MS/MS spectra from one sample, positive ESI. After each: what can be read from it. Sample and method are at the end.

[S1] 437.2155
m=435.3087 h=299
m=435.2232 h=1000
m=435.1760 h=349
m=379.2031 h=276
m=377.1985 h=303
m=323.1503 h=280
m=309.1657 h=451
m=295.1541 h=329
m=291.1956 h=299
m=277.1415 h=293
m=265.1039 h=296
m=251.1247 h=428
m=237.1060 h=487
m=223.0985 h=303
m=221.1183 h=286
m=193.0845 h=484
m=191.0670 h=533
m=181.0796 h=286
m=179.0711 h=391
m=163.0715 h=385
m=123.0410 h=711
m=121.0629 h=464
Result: Ion formula probably C21H34NaO8+. Eluted at 13.0 min.

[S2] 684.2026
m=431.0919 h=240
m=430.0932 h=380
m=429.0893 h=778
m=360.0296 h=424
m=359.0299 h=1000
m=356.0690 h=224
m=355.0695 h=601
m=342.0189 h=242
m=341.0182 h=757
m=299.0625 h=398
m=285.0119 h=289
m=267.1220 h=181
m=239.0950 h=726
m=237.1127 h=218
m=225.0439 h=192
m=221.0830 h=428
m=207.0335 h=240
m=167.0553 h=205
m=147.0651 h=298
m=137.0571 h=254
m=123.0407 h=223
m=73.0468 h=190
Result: Reads as siloxane background ion. Eluted at 12.3 min.

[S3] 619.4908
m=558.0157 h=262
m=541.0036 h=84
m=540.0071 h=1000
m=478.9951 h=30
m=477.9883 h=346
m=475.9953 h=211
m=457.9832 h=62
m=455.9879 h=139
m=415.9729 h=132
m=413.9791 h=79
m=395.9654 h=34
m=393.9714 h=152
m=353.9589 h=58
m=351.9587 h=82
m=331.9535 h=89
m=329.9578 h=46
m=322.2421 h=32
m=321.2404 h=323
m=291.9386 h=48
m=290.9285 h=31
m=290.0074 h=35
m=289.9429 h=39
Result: Ion formula probably C36H68NaO6+. A better scan would help confirm this. Much of the strong signal is not assigned to this ion. Eluted at 7.9 min.

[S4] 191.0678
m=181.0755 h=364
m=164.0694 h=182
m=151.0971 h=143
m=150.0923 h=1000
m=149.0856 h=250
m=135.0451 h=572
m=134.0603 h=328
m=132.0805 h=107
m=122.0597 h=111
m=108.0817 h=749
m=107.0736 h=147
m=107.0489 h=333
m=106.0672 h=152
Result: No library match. No formula scored well. Eluted at 2.8 min.

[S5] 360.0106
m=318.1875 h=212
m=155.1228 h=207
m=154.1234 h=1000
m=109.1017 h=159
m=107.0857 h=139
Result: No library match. No formula scored well. Fragments with one fitting formula: 154.1234 C9H16NO+, 109.1017 C8H13+, 107.0857 C8H11+. Eluted at 3.4 min.

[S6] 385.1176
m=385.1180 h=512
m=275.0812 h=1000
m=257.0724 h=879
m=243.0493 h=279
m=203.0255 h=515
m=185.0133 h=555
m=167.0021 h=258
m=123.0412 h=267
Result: Reads as metal adduct ion. Eluted at 4.7 min.

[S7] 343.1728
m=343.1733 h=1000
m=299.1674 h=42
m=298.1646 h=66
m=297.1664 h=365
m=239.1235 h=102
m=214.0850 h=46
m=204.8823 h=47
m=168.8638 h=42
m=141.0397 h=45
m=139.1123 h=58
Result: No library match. No formula scored well. Mass differences fit CH2O2 to 297.1664. Fragments with one fitting formula: 139.1123 C9H15O+. Eluted at 5.4 min.

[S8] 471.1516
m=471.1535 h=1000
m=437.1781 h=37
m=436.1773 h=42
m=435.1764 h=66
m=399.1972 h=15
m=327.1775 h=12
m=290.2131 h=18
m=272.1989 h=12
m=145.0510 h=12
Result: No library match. No formula scored well. Mass differences fit HCl to 435.1764. Fragments with one fitting formula: 145.0510 C7H5N4+. Eluted at 5.0 min.

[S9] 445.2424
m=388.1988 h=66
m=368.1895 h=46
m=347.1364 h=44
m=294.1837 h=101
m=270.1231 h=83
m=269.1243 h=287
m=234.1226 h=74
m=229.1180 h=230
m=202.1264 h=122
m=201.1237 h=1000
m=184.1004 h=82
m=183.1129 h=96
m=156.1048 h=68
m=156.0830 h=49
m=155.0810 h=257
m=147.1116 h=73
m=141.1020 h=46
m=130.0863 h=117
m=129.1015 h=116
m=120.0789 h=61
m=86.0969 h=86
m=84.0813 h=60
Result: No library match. No formula scored well. Fragments with one fitting formula: 130.0863 C6H12NO2+, 86.0969 C5H12N+, 84.0813 C5H10N+. Eluted at 3.7 min.

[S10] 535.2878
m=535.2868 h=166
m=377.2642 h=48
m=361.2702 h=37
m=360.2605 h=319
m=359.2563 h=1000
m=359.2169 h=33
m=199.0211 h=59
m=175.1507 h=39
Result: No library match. No formula scored well. Mass differences fit C6H8O6 to 359.2563. Eluted at 5.2 min.

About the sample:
Sample origin: Homo sapiens
Acquired on: maXis
Preparation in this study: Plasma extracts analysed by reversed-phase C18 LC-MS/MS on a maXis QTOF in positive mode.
Material: blood plasma
Method: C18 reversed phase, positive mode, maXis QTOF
Project: ONR - Human-Plasma - QTOF
